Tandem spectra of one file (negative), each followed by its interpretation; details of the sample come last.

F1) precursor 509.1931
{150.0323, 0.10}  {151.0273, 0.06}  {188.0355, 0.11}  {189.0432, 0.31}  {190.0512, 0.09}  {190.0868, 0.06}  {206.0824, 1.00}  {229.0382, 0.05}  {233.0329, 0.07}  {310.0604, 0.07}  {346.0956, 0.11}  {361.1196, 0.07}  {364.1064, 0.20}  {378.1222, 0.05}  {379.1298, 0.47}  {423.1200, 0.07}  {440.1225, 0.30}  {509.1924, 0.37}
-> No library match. Ranked ion formulas (unconfirmed): C27H29N2O8- 0.75. If right, neutral C27H30N2O8, [M-H]-. Under C27H29N2O8-: assigned ions: 423.1200 C22H19N2O7-, 379.1298 C21H19N2O5-, 361.1196 C21H17N2O4-, 206.0824 C11H12NO3-, 190.0868 C11H12NO2-, 190.0512 C10H8NO3-, 188.0355 C10H6NO3-.

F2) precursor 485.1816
{202.0788, 0.64}  {439.1764, 1.00} [C25H27O7- loss of CH2O2]
-> Best ion formula, uncertain: C26H29O9-. (p = 0.84).

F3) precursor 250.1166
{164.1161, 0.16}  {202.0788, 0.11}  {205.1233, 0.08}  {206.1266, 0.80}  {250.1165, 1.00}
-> The ion is C14H17O4-. The selected precursor is its M+1 isotope peak.

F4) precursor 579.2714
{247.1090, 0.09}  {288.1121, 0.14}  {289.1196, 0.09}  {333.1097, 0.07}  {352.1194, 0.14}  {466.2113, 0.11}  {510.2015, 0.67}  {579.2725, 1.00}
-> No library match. Ranked ion formulas (unconfirmed): C32H39N2O8- 0.67. If right, neutral C32H40N2O8, [M-H]-. Under C32H39N2O8-: peaks explained: 352.1194 C20H18NO5-, 333.1097 C16H17N2O6-, 289.1196 C15H17N2O4-, 247.1090 C13H15N2O3-.

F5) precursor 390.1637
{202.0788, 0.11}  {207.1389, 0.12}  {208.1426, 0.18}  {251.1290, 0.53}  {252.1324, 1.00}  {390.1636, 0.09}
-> The ion is C21H25O7-. The selected precursor is its M+1 isotope peak.

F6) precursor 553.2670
{507.2614, 1.00} [C28H35N4O5- loss of CH2O2]  {508.2647, 0.34}  {509.2626, 0.08}  {553.2670, 0.79} [C29H37N4O7- (precursor)]
-> Best ion formula, uncertain: C29H37N4O7-. (p = 0.81).

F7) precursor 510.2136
{89.0244, 0.31} [C3H5O3-]  {101.0245, 0.35} [C4H5O3-]  {113.0245, 0.17} [C5H5O3-]  {119.0350, 0.10} [C4H7O4-]  {131.0350, 0.08} [C5H7O4-]  {143.0350, 0.09} [C6H7O4-]  {145.9630, 0.05}  {149.0455, 0.06} [C5H9O5-]  {161.0455, 0.34} [C6H9O5-]  {179.0561, 1.00} [C6H11O6-]  {180.0594, 0.07}  {181.0717, 0.49} [C6H13O6-]  {202.0788, 0.26}  {203.0821, 0.04}  {207.0510, 0.10} [C7H11O7-]  {225.0616, 0.34} [C7H13O8-]  {227.0772, 0.07} [C7H15O8-]  {501.1767, 0.11}
-> Best ion formula, uncertain: C28H32NO8-. This scan alone may not settle the call. (p = 0.71).

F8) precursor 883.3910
{355.1913, 0.08} [C22H27O4-]  {397.2023, 1.00} [C24H29O5-]  {398.2052, 0.08}  {441.1919, 0.30} [C25H29O7-]
-> Best ion formula, uncertain: C50H59O14-. (p = 0.76).

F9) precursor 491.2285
{59.0139, 0.14} [C2H3O2-]  {87.0088, 0.20} [C3H3O3-]  {491.2300, 1.00} [C26H35O9- (precursor)]
-> Ion C26H35O9-, likely [M-H]- of C26H36O9; structure open. (p = 0.83).
Candidates for C25H34O7 [M+HCOO]-, with the chance of each: 17% Acetylstrophanthidin, CC(=O)OC1CCC2(C=O)C3CCC4(C)C(C5=CC(=O)OC5)CCC4(O)C3CCC2(O)C1; 83% none of these

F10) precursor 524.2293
{176.0356, 0.59} [C9H6NO3-]  {352.1193, 0.72} [C20H18NO5- loss of C9H16O3]  {353.1269, 0.40} [C20H19NO5-•]  {455.1595, 1.00} [C24H25NO8-•]  {524.2292, 0.98} [C29H34NO8- (precursor)]
-> Ion C29H34NO8-, likely [M-H]- of C29H35NO8; structure open. (p = 0.83).

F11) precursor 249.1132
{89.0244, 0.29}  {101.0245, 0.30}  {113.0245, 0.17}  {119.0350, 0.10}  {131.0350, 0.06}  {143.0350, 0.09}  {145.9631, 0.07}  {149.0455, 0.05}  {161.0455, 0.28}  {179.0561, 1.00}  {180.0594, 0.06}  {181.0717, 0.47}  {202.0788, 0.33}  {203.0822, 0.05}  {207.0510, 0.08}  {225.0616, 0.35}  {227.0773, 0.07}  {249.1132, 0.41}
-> Ion C14H17O4-, likely [M-H]- of C14H18O4; structure open. Some main peaks are unassigned, so the spectrum may be mixed.

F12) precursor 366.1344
{175.0277, 0.37} [C9H5NO3-•]  {189.0433, 0.07} [C10H7NO3-•]  {202.0788, 0.07}  {238.0515, 0.09} [C14H8NO3- loss of C7H12O2]  {334.1091, 0.31} [C20H16NO4- loss of CH4O]  {351.1115, 0.21} [C20H17NO5-•]  {366.1351, 1.00} [C21H20NO5- (precursor)]
-> Ion C21H20NO5-, likely [M-H]- of C21H21NO5; structure open. (p = 0.85).

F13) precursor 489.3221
{202.0788, 0.06}  {377.2333, 0.52} [C22H33O5- loss of C7H12O]  {489.3225, 1.00} [C29H45O6- (precursor)]
-> The ion is C29H45O6-. Class: Steroids and steroid derivatives. (p = 0.97).

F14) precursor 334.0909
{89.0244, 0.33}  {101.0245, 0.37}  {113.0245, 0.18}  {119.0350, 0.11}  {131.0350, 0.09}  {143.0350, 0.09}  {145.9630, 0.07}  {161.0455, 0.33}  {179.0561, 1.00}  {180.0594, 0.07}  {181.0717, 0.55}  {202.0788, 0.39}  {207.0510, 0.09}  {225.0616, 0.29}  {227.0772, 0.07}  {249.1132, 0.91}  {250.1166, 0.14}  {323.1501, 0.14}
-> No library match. No formula scored well. Fragments with one fitting formula: 161.0455 C6H9O5-, 143.0350 C6H7O4-, 131.0350 C5H7O4-, 119.0350 C4H7O4-, 113.0245 C5H5O3-, 101.0245 C4H5O3-, 89.0244 C3H5O3-.

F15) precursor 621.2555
{202.0788, 0.08}  {355.1911, 0.09} [C22H27O4-]  {397.2020, 1.00} [C24H29O5-]  {398.2048, 0.05}  {441.1917, 0.25} [C25H29O7- loss of C6H12O6]
-> Best ion formula, uncertain: C31H41O13-. (p = 0.75).
